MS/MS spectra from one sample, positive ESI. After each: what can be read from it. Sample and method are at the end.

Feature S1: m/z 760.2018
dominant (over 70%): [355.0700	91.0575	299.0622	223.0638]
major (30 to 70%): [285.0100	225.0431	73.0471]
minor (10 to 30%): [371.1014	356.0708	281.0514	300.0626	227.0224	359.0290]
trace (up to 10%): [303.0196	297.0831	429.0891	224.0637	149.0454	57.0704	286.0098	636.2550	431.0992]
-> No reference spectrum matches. No confident formula. Small ions: 57.0704 C4H9+. Retention 7.8 min.

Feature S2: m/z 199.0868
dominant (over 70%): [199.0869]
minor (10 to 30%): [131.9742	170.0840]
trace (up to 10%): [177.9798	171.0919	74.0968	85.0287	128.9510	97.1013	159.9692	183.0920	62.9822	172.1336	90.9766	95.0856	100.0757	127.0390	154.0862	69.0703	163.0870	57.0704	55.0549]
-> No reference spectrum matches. No confident formula. Neutral losses: CO to 171.0919. Small ions: 171.0919 C11H11N2+, 97.1013 C7H13+, 95.0856 C7H11+, 74.0968 C4H12N+, 69.0703 C5H9+, 57.0704 C4H9+, 55.0549 C4H7+. Retention 5.0 min.

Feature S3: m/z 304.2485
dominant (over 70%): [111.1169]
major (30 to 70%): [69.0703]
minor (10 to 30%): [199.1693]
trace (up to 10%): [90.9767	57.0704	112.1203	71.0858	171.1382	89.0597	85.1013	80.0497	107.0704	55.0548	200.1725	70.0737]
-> Likely 2,2,4-Trimethyl-1,3-pentadienol diisobutyrate, CC(C)C(=O)OCC(C)(C)C(OC(=O)C(C)C)C(C)C (C16H30O4, [M+NH4]+). Likely class: Carboxylic acids and derivatives. Estimated probability 0.84. Retention 5.9 min.
Structure candidates for C16H30O4 [M+NH4]+, most likely first: 2,2,4-Trimethyl-1,3-pentadienol diisobutyrate, CC(C)C(=O)OCC(C)(C)C(OC(=O)C(C)C)C(C)C: 0.84; (3-butanoyloxy-2,2,4-trimethylpentyl) butanoate, CCCC(=O)OCC(C)(C)C(OC(=O)CCC)C(C)C: 0.04; not listed: 0.12
Peak formulas, by exact mass: 57.0704 C4H9+; 69.0703 C5H9+; 71.0858 C5H11+; 85.1013 C6H13+; 111.1169 C8H15+ (loss of C8H19NO4); 171.1382 C10H19O2+ (loss of C6H15NO2); 199.1693 C12H23O2+ (loss of C4H11NO2)

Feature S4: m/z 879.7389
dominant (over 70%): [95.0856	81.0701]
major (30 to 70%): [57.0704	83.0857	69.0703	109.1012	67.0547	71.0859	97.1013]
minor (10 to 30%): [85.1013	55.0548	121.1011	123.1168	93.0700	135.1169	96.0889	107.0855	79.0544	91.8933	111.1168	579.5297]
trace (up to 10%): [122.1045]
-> Ion C55H100NaO6+, likely [M+Na]+ of C55H100O6; structure open. Estimated probability 0.84. Retention 7.2 min.
Peak formulas, by exact mass: 55.0548 C4H7+; 57.0704 C4H9+; 67.0547 C5H7+; 69.0703 C5H9+; 71.0859 C5H11+; 79.0544 C6H7+; 81.0701 C6H9+; 83.0857 C6H11+; 85.1013 C6H13+; 93.0700 C7H9+; 95.0856 C7H11+; 97.1013 C7H13+; 107.0855 C8H11+; 109.1012 C8H13+; 111.1168 C8H15+; 121.1011 C9H13+; 123.1168 C9H15+; 135.1169 C10H15+

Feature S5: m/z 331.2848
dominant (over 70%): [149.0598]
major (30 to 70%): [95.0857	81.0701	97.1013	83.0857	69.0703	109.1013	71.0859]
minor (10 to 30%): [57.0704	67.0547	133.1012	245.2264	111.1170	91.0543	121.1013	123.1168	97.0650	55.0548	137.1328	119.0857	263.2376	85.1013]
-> Ion C19H39O4+, likely [M+H]+ of C19H38O4; structure open. Estimated probability 0.96. Retention 5.7 min.
Structure candidates for C19H38O4 [M+H]+, most likely first: methyl 9,18-dihydroxyoctadecanoate, COC(=O)CCCCCCCC(O)CCCCCCCCCO: 0.13; methyl 10,18-dihydroxyoctadecanoate, COC(=O)CCCCCCCCC(O)CCCCCCCCO: 0.13; methyl 9,10-dihydroxyoctadecanoate, CCCCCCCCC(O)C(O)CCCCCCCC(=O)OC: 0.04; not listed: 0.70
Peak formulas, by exact mass: 55.0548 C4H7+; 57.0704 C4H9+; 67.0547 C5H7+; 69.0703 C5H9+; 71.0859 C5H11+; 81.0701 C6H9+; 83.0857 C6H11+; 85.1013 C6H13+; 91.0543 C7H7+; 95.0857 C7H11+; 97.0650 C6H9O+; 97.1013 C7H13+; 109.1013 C8H13+; 111.1170 C8H15+; 119.0857 C9H11+; 121.1013 C9H13+; 123.1168 C9H15+; 133.1012 C10H13+ (loss of C9H26O4); 137.1328 C10H17+ (loss of C9H22O4); 245.2264 C18H29+ (loss of CH10O4); 263.2376 C18H31O+ (loss of CH8O3)

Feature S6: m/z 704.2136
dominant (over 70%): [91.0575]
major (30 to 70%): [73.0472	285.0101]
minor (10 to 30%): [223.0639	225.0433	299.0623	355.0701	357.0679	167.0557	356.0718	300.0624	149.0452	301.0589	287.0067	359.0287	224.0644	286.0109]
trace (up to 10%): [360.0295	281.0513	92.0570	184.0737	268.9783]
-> Reads as siloxane background ion. Estimated probability 0.95. Retention 6.9 min.

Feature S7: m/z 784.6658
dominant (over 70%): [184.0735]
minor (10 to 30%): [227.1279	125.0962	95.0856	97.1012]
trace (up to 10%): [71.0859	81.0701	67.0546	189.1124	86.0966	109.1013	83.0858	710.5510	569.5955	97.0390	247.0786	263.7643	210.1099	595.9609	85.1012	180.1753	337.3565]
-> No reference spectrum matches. No confident formula. Small ions: 125.0962 C8H13O+, 97.1012 C7H13+, 95.0856 C7H11+, 81.0701 C6H9+, 71.0859 C5H11+, 67.0546 C5H7+. Retention 7.4 min.

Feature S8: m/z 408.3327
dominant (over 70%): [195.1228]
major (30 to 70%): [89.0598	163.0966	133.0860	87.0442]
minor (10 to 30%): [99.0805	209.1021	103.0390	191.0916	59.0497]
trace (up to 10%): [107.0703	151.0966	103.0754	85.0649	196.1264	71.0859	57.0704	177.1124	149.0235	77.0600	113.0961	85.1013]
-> Ion C21H46NO6+, likely [M+NH4]+ of C21H42O6; structure open. Estimated probability 0.78. Retention 6.1 min.
Peak formulas, by exact mass: 57.0704 C4H9+; 59.0497 C3H7O+; 71.0859 C5H11+; 77.0600 C3H9O2+; 85.0649 C5H9O+; 87.0442 C4H7O2+; 99.0805 C6H11O+; 103.0390 C4H7O3+; 103.0754 C5H11O2+; 107.0703 C4H11O3+; 113.0961 C7H13O+; 151.0966 C6H15O4+; 163.0966 C7H15O4+; 191.0916 C8H15O5+; 195.1228 C8H19O5+; 209.1021 C8H17O6+ (loss of C13H29N)

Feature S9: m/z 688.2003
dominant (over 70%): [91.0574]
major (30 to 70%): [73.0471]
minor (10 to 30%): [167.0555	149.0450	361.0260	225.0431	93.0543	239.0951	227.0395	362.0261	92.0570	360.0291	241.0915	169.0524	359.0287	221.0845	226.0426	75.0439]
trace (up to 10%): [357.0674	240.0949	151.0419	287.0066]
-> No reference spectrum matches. No confident formula. Small ions: 93.0543 C3H9O3+, 75.0439 C3H7O2+. Retention 7.6 min.

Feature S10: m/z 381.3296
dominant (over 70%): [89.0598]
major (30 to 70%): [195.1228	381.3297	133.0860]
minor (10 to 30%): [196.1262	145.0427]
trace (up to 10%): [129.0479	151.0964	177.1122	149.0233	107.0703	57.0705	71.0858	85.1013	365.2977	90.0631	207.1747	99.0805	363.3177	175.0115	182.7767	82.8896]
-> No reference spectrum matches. No confident formula. Small ions: 133.0860 C6H13O3+, 107.0703 C4H11O3+, 89.0598 C4H9O2+, 71.0858 C5H11+, 57.0705 C4H9+. Retention 5.7 min.

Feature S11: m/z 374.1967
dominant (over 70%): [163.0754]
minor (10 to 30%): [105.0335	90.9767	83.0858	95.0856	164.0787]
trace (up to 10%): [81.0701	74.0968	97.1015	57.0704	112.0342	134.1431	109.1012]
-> Ion C21H28NO5+, likely [M+NH4]+ of C21H24O5; structure open. Estimated probability 0.85. Retention 5.4 min.
Structure candidates for C21H24O5 [M+NH4]+, most likely first: CC(COC(C)C(C)OC(=O)c1ccccc1)OC(=O)c1ccccc1 (in silico): 0.16; not listed: 0.84
Peak formulas, by exact mass: 57.0704 C4H9+; 81.0701 C6H9+; 83.0858 C6H11+; 95.0856 C7H11+; 97.1015 C7H13+; 105.0335 C7H5O+; 109.1012 C8H13+; 163.0754 C10H11O2+

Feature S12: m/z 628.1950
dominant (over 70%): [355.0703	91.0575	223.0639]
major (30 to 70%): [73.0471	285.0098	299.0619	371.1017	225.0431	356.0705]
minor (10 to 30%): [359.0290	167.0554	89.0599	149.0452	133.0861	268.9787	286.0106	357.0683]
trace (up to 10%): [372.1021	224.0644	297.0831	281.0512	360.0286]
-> Reads as siloxane background ion. Estimated probability 0.95. Retention 6.5 min.

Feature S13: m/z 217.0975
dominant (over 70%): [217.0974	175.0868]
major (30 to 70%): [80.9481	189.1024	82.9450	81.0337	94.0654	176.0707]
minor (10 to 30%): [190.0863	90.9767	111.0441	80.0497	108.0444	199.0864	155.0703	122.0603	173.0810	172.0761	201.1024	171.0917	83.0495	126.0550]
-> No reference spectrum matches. No confident formula. Neutral losses: H2O to 199.0864, HCN to 190.0863, CO to 189.1024, C2H2O to 175.0868. Small ions: 171.0917 C11H11N2+, 122.0603 C7H8NO+, 111.0441 C6H7O2+, 108.0444 C6H6NO+, 94.0654 C6H8N+, 83.0495 C5H7O+, 81.0337 C5H5O+, 80.0497 C5H6N+. Retention 5.6 min.

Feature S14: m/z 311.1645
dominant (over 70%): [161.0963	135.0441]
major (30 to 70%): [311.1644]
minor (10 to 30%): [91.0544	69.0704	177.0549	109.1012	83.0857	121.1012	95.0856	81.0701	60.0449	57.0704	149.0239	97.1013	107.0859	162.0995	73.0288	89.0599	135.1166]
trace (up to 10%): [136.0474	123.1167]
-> Likely Avobenzone, COc1ccc(C(=O)CC(=O)c2ccc(C(C)(C)C)cc2)cc1 (C20H22O3, [M+H]+). Estimated probability 0.78. Retention 6.4 min.
Structure candidates for C20H22O3 [M+H]+, most likely first: Avobenzone, COc1ccc(C(=O)CC(=O)c2ccc(C(C)(C)C)cc2)cc1: 0.78; 1-(4-butylphenyl)-3-(4-methoxyphenyl)propane-1,3-dione, CCCCc1ccc(C(=O)CC(=O)c2ccc(OC)cc2)cc1: 0.06; COc1ccc(C(=O)CC(=O)c2ccc(CC(C)C)cc2)cc1: 0.05; not listed: 0.11
Peak formulas, by exact mass: 57.0704 C4H9+ (*C(C)(C)C); 69.0704 C5H9+; 73.0288 C3H5O2+; 81.0701 C6H9+; 83.0857 C6H11+; 91.0544 C7H7+; 95.0856 C7H11+; 97.1013 C7H13+; 107.0859 C8H11+; 109.1012 C8H13+; 121.1012 C9H13+ (loss of C11H10O3); 123.1167 C9H15+ (loss of C11H8O3); 135.0441 C8H7O2+ methylenedioxybenzyl or methoxybenzoyl; 135.1166 C10H15+ (*c1ccc(C(C)(C)C)cc1); 149.0239 C8H5O3+ (loss of C12H18); 161.0963 C11H13O+ (*C(=O)c1ccc(C(C)(C)C)cc1); 177.0549 C10H9O3+ (*C(=O)CC(=O)c1ccc(OC)cc1); 311.1644 C20H23O3+ (precursor)

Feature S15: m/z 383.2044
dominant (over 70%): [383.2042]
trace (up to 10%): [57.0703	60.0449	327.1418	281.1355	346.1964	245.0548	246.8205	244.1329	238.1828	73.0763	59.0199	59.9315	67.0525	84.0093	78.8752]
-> [M+Na]+ of C18H32O7; best candidate, uncertain: Tributyl citrate, CCCCOC(=O)CC(O)(CC(=O)OCCCC)C(=O)OCCCC. Retention 5.6 min.

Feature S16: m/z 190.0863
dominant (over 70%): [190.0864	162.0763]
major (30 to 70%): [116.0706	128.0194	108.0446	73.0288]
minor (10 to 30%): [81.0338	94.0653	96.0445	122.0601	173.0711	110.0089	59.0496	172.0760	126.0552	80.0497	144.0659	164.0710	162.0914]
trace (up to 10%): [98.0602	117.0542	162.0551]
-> Tentative composition C11H12NO2+. Estimated probability 0.72. Retention 5.0 min.
Peak formulas, by exact mass: 59.0496 C3H7O+ (loss of C8H5NO); 73.0288 C3H5O2+ (loss of C8H7N); 80.0497 C5H6N+ (loss of C6H6O2); 81.0338 C5H5O+ (loss of C6H7NO); 94.0653 C6H8N+ (loss of C5H4O2); 96.0445 C5H6NO+ (loss of C6H6O); 98.0602 C5H8NO+ (loss of C6H4O); 108.0446 C6H6NO+ (loss of C5H6O); 122.0601 C7H8NO+ (loss of C4H4O); 126.0552 C6H8NO2+ (loss of C5H4); 162.0551 C9H8NO2+ (loss of C2H4); 162.0914 C10H12NO+ (loss of CO); 164.0710 C9H10NO2+ (loss of C2H2); 172.0760 C11H10NO+ (loss of H2O); 190.0864 C11H12NO2+ (precursor)

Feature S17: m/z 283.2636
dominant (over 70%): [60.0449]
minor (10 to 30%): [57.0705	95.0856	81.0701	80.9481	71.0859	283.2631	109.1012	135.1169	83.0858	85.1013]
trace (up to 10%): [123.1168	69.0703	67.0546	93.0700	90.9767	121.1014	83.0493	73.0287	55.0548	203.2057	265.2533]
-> The ion is C18H35O2+. Estimated probability 1.00. Retention 6.3 min.
Peak formulas, by exact mass: 55.0548 C4H7+; 57.0705 C4H9+; 67.0546 C5H7+; 69.0703 C5H9+; 71.0859 C5H11+; 73.0287 C3H5O2+; 81.0701 C6H9+; 83.0493 C5H7O+; 83.0858 C6H11+; 85.1013 C6H13+ (loss of C12H22O2); 93.0700 C7H9+ (loss of C11H26O2); 95.0856 C7H11+ (loss of C11H24O2); 109.1012 C8H13+ (loss of C10H22O2); 121.1014 C9H13+ (loss of C9H22O2); 123.1168 C9H15+ (loss of C9H20O2); 135.1169 C10H15+ (loss of C8H20O2); 265.2533 C18H33O+ (loss of H2O); 283.2631 C18H35O2+ (precursor)

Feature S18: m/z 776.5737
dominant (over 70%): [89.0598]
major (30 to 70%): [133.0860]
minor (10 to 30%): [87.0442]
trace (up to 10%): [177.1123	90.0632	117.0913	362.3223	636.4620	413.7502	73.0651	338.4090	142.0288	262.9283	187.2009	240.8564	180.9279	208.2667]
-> Tentative composition C38H82NO14+. Estimated probability 0.50. Retention 5.6 min.
Structure candidates for C38H78O14 [M+NH4]+, most likely first: CCCCCCCCCCCCOCCOCCOCCOCCOCCOCCOCCOCCOCCOCCOCCOCCOCCO: 0.42; not listed: 0.58
Peak formulas, by exact mass: 87.0442 C4H7O2+; 89.0598 C4H9O2+; 133.0860 C6H13O3+; 177.1123 C8H17O4+

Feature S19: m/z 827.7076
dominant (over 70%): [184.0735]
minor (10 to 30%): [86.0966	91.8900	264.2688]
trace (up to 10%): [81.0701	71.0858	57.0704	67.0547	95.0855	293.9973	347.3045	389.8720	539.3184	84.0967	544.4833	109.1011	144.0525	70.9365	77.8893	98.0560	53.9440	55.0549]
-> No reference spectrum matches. No confident formula. Small ions: 109.1011 C8H13+, 95.0855 C7H11+, 86.0966 C5H12N+, 81.0701 C6H9+, 71.0858 C5H11+, 67.0547 C5H7+, 57.0704 C4H9+. Retention 7.0 min.

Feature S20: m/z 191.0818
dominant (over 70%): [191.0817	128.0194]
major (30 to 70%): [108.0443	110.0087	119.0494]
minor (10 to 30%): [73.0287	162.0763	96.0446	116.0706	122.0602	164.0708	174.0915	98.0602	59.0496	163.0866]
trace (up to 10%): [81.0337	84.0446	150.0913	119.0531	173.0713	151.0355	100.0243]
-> Ion C10H11N2O2+, likely [M+H]+ of C10H10N2O2; structure open. Estimated probability 0.74. Retention 5.0 min.
Peak formulas, by exact mass: 59.0496 C3H7O+ (loss of C7H4N2O); 73.0287 C3H5O2+ (loss of C7H6N2); 81.0337 C5H5O+ (loss of C5H6N2O); 84.0446 C4H6NO+ (loss of C6H5NO); 96.0446 C5H6NO+ (loss of C5H5NO); 98.0602 C5H8NO+ (loss of C5H3NO); 108.0443 C6H6NO+ (loss of C4H5NO); 119.0494 C8H7O+ (loss of C2H4N2O); 122.0602 C7H8NO+ (loss of C3H3NO); 163.0866 C9H11N2O+ (loss of CO); 164.0708 C9H10NO2+ (loss of HCN); 173.0713 C10H9N2O+ (loss of H2O); 191.0817 C10H11N2O2+ (precursor)

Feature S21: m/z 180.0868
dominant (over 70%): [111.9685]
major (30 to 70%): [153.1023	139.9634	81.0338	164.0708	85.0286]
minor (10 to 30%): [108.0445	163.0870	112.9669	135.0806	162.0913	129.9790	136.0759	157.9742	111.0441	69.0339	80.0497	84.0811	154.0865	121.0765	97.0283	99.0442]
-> Tentative composition C6H14NO5+. Some main peaks are unassigned, so the spectrum may be mixed. Retention 5.0 min.

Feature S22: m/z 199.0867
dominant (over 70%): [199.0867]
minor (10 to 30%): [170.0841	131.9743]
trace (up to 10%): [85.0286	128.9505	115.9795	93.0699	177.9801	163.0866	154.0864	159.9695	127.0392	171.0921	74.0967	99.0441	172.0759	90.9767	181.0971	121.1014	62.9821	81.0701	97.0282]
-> Tentative composition C12H11N2O+. Retention 5.4 min.

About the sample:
Acquired on: Q Exactive
This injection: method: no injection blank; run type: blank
